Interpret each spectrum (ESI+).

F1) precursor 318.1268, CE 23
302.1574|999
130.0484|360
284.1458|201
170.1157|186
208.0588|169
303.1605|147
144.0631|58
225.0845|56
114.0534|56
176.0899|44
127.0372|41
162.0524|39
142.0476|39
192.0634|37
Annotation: Small ions: 130.0484 C5H8NO3+, 114.0534 C5H8NO2+. tR 8.1 min.

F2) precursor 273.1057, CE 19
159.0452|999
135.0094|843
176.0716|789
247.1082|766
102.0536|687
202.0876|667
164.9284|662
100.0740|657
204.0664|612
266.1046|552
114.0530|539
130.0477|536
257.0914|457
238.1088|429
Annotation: Small ions: 102.0536 C4H8NO2+. tR 8.5 min.

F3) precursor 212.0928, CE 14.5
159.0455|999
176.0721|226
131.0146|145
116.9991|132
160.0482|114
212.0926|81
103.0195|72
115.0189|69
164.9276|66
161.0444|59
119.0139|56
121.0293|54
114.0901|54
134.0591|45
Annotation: Losses from the precursor: 2 H2O to 176.0721. Ranked ion formulas (unconfirmed): C7H18NO4S+, score 0.59. Top candidate: [M+H]+ of C7H17NO4S. Under C7H18NO4S+: fragments: 176.0721 C7H14NO2S+, 159.0455 C7H11O2S+, 131.0146 C5H7O2S+, 116.9991 C4H5O2S+, 114.0901 C6H12NO+, 103.0195 C4H7OS+. tR 8.5 min.

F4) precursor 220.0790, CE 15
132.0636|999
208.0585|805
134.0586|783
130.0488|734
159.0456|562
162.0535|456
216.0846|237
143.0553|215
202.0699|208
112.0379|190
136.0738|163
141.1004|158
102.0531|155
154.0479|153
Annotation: Small ions: 132.0636 C5H10NO3+, 130.0488 C5H8NO3+, 112.0379 C5H6NO2+. tR 8.0 min.

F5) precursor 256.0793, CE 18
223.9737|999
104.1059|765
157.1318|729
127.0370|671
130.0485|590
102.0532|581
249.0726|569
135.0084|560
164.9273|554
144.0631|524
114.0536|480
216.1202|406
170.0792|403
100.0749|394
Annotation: Ion formula probably C11H14NO6+. tR 8.0 min.

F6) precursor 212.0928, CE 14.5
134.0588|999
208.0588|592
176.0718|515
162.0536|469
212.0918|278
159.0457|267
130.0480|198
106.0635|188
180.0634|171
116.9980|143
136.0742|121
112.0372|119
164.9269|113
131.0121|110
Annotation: Losses from the precursor: 2 H2O to 176.0718. Small ions: 106.0635 C7H8N+. tR 8.0 min.

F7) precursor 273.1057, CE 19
130.0486|999 C5H8NO3+
208.0587|493 C10H10NO4+
114.0528|371
101.0702|295 C4H9N2O+
192.0627|286
247.1095|279
239.1034|273
134.0584|269 C8H8NO+
202.0872|258
100.0750|216 C5H10NO+
146.0591|172 C9H8NO+
146.0783|160
112.0380|140 C5H6NO2+
131.0144|140
Annotation: Ion formula probably C11H17N2O6+. Another ion of the same compound would help confirm this. Confidence 0.76. tR 7.9 min.

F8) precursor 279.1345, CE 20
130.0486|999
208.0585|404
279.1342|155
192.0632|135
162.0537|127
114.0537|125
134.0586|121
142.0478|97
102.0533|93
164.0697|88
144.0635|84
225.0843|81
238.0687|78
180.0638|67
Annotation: Small ions: 144.0635 C6H10NO3+, 130.0486 C5H8NO3+, 114.0537 C5H8NO2+, 102.0533 C4H8NO2+. tR 8.0 min.

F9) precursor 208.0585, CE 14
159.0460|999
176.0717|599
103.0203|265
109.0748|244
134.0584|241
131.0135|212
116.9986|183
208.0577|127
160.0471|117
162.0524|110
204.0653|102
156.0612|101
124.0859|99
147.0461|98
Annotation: Ion formula probably C10H10NO4+. Possibly formed in the source. Much of the strong signal is not assigned to this ion. tR 8.1 min.

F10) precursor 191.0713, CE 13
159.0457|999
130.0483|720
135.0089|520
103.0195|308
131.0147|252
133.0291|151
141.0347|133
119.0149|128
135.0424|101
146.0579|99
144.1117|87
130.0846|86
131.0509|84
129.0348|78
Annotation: Probably not a sample metabolite as such: iron adduct ion, FeC7H19O2+. Confidence 0.67. tR 8.5 min.

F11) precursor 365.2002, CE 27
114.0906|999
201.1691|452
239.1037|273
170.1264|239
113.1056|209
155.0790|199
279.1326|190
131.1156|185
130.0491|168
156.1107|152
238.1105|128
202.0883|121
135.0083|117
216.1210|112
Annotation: Small ions: 130.0491 C5H8NO3+, 114.0906 C6H12NO+, 113.1056 C6H13N2+. tR 7.9 min.

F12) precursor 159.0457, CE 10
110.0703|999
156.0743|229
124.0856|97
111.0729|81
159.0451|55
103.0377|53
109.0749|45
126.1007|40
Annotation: Not annotated. tR 8.1 min.

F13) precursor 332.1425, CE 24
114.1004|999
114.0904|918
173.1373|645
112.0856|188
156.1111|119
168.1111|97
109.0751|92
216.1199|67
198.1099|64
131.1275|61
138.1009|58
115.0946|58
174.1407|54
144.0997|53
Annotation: Losses from the precursor: C6H8O6 to 156.1111. Small ions: 173.1373 C7H17N4O+, 168.1111 C8H14N3O+, 156.1111 C7H14N3O+, 138.1009 C7H12N3+, 131.1275 C5H15N4+, 112.0856 C5H10N3+, 109.0751 C6H9N2+. tR 8.5 min.

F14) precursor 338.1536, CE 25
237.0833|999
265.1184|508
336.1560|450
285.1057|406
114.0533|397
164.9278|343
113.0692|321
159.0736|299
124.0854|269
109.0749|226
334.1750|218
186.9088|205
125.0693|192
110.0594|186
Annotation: Small ions: 124.0854 C6H10N3+, 114.0533 C5H8NO2+, 113.0692 C5H9N2O+, 110.0594 C6H8NO+, 109.0749 C6H9N2+. tR 8.3 min.

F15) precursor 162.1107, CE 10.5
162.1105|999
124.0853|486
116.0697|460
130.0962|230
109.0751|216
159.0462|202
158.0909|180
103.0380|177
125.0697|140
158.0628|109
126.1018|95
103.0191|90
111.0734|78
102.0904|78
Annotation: Ion formula probably C7H16NO3+. This spectrum alone may not be enough to confirm it. tR 8.1 min.

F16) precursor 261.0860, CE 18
261.0861|999 precursor
130.0487|489 C5H8NO3+
208.0584|289
157.1320|267 C8H17N2O+
162.0518|210
114.0546|140 C5H8NO2+
164.0685|134
144.0627|132 C4H11NNaO3+
111.0427|103 C6H7O2+
134.0604|102
209.0902|96
192.0618|86
194.0787|78
104.1063|71 C5H14NO+
Annotation: [M+Na]+ of C8H18N2O4S; best candidate, uncertain: 4-(2-Hydroxyethyl)-1-piperazineethanesulfonic acid, O=S(=O)(O)CCN1CCN(CCO)CC1. Another ion of the same compound would help confirm this. Confidence 0.51. tR 8.0 min.

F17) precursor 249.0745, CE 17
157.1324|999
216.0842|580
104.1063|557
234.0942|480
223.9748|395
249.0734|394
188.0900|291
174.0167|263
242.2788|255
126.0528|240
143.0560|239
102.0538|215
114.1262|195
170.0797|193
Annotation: Small ions: 104.1063 C5H14NO+, 102.0538 C4H8NO2+. tR 7.9 min.

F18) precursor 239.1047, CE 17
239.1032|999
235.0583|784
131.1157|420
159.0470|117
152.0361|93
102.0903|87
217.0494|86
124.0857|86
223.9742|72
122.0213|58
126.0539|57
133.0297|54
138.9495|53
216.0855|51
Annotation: Ion formula probably C8H19N2O4S+. This scan alone may not settle the call. tR 8.3 min.

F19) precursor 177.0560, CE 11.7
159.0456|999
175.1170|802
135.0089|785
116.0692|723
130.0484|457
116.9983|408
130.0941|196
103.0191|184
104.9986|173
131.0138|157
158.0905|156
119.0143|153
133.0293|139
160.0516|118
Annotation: Probably not a sample metabolite as such: iron adduct ion, FeC6H17O2+. Confidence 0.85. tR 8.6 min.

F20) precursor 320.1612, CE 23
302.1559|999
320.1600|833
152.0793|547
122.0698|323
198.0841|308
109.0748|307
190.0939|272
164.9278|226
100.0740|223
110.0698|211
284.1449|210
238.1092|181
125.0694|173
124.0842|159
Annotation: Small ions: 122.0698 C6H8N3+, 110.0698 C5H8N3+, 109.0748 C6H9N2+. tR 8.4 min.

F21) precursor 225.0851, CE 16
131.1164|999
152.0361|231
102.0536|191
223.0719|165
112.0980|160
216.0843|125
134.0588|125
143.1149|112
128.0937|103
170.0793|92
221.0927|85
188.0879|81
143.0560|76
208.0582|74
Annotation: Ion formula probably C10H13N2O4+. This scan alone may not settle the call. Much of the strong signal is not assigned to this ion. tR 7.9 min.

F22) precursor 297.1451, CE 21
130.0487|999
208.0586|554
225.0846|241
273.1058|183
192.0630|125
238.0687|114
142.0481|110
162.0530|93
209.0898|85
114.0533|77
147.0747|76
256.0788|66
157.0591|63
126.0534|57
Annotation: Small ions: 147.0747 C5H11N2O3+, 130.0487 C5H8NO3+. tR 8.0 min.

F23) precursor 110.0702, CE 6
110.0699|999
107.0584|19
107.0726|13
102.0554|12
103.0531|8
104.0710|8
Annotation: Ion formula probably C5H8N3+. tR 8.5 min.

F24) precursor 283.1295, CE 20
130.0484|999 C5H8NO3+
208.0587|415
114.0539|160 C5H8NO2+
279.1348|144
192.0624|142
142.0479|140 C6H8NO3+
225.0843|135
162.0527|121
127.0369|88
238.0696|77
101.0698|74 C4H9N2O+
209.0896|74
109.0273|65 C6H5O2+
273.1044|61
Annotation: C10H23N2O5S+; most likely C10H22N2O5S as [M+H]+. No structure assigned. This scan alone may not settle the call. Confidence 0.72. tR 8.0 min.

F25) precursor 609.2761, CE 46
195.0626|999 C10H11O4+
174.0892|669 C11H12NO+
143.0795|195 C6H11N2O2+
164.9268|135
266.1029|120 C16H14N2O2+•
365.1835|88 C22H25N2O3+
196.0658|83
127.0837|82
192.1008|78 C11H14NO2+
175.0914|77
115.0835|76
169.0962|73 C8H13N2O2+
155.0809|72 C7H11N2O2+
114.0906|72 C6H12NO+
Annotation: [M+H]+ of C33H40N2O9; best candidate, uncertain: Reserpine, COC(=O)C1C2CC3c4[nH]c5cc(OC)ccc5c4CCN3CC2CC(OC(=O)c2cc(OC)c(OC)c(OC)c2)C1OC. Confidence 0.61. tR 8.0 min.
Candidates for C33H40N2O9 [M+H]+, with the chance of each: 0.61 Reserpine, COC(=O)C1C2CC3c4[nH]c5cc(OC)ccc5c4CCN3CC2CC(OC(=O)c2cc(OC)c(OC)c(OC)c2)C1OC | 0.12 Methoserpidine, COC(=O)C1C2CC3c4[nH]c5ccc(OC)cc5c4CCN3CC2CC(OC(=O)c2cc(OC)c(OC)c(OC)c2)C1OC | 0.27 none of these

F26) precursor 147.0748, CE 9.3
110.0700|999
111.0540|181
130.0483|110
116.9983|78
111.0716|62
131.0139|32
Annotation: Composition C5H11N2O3+; not identified further. This scan alone may not settle the call. tR 8.4 min.

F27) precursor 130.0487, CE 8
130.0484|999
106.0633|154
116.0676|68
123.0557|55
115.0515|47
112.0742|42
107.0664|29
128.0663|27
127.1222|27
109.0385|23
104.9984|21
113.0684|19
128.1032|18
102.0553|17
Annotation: Composition C5H8NO3+; not identified further. Possibly formed in the source. tR 8.0 min.

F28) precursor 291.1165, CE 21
130.0486|999 C5H8NO3+
208.0584|364 C10H10NO4+
261.0855|338
100.0742|204 C5H10NO+
114.0524|165
127.0364|141
131.0510|139
136.0739|124 C8H10NO+
192.0632|120 C10H10NO3+
209.0873|110
134.0586|108 C8H8NO+
239.1025|107
212.0915|106
176.0685|104 C10H10NO2+
Annotation: C11H19N2O7+; most likely C11H20N2O8 as [M+H-H2O]+. No structure assigned. Another ion of the same compound would help confirm this. Confidence 0.87. tR 7.9 min.

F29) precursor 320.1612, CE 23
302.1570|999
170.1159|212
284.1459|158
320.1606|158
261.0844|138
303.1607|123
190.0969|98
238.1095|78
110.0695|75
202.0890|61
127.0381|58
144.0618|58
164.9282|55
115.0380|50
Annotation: Small ions: 127.0381 C6H7O3+, 115.0380 C5H7O3+, 110.0695 C5H8N3+. tR 8.0 min.

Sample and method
Organism or sample type: Homo sapiens
Instrument: Agilent 6550 QTOF
Material: follicular fluid
Clinical group: unexplained infertility
Method: HILIC positive mode
Sample: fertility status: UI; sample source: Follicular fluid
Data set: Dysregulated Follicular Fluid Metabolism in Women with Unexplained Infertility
